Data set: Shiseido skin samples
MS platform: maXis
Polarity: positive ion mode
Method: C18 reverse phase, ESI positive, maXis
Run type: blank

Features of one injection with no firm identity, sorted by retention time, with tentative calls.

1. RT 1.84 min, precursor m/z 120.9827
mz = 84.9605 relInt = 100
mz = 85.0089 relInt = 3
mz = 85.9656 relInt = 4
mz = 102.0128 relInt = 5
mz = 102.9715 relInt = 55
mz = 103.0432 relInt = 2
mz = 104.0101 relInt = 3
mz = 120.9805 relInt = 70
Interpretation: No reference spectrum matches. No confident formula. Losses from the precursor: H2O to 102.9715, 2 H2O to 84.9605.

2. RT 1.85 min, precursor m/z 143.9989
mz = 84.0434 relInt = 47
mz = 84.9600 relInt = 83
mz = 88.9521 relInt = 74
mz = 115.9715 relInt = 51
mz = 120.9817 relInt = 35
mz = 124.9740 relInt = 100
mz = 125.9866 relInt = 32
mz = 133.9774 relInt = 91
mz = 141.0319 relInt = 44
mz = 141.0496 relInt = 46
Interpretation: Reads as inorganic or metal-containing ion.

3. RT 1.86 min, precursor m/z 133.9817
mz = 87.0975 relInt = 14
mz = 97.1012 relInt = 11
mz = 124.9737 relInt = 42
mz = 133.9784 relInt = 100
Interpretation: Reads as inorganic or metal-containing ion. This scan alone may not settle the call.

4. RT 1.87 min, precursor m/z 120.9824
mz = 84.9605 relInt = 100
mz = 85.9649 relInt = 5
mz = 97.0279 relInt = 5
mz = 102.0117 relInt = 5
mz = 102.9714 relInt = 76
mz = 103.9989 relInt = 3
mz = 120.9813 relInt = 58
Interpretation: Reads as inorganic or metal-containing ion. This scan alone may not settle the call.

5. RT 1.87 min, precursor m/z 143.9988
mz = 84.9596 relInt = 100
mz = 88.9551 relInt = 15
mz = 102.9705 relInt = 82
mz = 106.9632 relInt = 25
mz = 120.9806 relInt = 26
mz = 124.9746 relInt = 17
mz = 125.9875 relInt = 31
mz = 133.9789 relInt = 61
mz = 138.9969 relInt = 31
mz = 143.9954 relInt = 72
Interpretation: Reads as inorganic or metal-containing ion.

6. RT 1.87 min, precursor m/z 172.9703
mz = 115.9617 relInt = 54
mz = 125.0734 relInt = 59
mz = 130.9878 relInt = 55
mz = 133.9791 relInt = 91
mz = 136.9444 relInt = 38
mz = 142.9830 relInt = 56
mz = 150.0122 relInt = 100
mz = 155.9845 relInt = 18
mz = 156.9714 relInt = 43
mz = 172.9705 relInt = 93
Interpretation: Reads as inorganic or metal-containing ion. This scan alone may not settle the call.

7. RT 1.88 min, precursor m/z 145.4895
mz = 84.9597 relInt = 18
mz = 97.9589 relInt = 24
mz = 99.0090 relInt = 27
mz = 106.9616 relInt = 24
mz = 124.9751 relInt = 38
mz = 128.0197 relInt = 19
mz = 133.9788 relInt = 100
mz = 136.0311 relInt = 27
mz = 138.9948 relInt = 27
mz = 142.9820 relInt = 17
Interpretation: Reads as inorganic or metal-containing ion. This scan alone may not settle the call.

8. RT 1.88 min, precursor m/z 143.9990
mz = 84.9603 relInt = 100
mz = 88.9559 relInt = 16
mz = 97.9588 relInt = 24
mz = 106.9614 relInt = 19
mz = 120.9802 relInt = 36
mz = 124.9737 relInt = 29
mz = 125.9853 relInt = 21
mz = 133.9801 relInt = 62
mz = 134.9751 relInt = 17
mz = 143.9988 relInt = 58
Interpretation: Reads as inorganic or metal-containing ion. This scan alone may not settle the call.

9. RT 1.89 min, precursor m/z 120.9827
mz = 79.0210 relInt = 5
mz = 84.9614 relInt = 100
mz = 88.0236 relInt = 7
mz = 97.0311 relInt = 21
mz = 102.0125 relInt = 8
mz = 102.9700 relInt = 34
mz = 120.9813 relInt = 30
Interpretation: Reads as inorganic or metal-containing ion. This scan alone may not settle the call.

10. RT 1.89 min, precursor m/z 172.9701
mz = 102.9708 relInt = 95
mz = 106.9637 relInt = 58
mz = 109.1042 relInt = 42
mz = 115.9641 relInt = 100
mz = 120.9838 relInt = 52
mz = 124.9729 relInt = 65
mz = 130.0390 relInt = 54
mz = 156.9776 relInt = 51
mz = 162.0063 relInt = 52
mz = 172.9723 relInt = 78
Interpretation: Reads as inorganic or metal-containing ion. This scan alone may not settle the call.

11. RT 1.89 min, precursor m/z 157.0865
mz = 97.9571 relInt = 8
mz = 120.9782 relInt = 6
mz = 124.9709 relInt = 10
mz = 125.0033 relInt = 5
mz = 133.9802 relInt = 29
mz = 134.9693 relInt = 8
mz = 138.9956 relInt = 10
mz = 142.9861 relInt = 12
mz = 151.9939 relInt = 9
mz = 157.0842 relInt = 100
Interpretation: Reads as inorganic or metal-containing ion.

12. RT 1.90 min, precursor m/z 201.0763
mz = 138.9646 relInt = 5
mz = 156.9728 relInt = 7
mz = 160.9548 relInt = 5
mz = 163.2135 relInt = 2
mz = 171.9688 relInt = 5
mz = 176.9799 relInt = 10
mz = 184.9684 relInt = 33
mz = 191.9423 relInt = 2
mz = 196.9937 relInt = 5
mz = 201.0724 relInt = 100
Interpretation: Reads as inorganic or metal-containing ion. This scan alone may not settle the call.

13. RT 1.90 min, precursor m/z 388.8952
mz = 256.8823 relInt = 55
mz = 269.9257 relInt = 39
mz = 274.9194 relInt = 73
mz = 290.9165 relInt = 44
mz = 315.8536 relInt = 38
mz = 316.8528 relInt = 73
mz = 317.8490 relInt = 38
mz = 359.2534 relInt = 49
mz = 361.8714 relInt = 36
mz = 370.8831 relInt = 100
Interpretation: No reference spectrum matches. No confident formula. Losses from the precursor: H2O to 370.8831, H3PO4 to 290.9165.

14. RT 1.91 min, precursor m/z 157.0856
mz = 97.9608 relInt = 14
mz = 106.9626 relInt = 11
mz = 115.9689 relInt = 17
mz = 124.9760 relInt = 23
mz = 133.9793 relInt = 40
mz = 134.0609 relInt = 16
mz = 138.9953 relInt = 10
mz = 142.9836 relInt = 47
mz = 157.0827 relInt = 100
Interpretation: Reads as inorganic or metal-containing ion.

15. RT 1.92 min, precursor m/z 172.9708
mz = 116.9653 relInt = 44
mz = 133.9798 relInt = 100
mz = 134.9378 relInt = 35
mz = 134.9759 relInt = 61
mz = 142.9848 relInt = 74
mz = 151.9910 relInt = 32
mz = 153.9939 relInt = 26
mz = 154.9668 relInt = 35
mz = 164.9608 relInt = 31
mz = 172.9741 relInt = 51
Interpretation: Reads as inorganic or metal-containing ion. This scan alone may not settle the call.
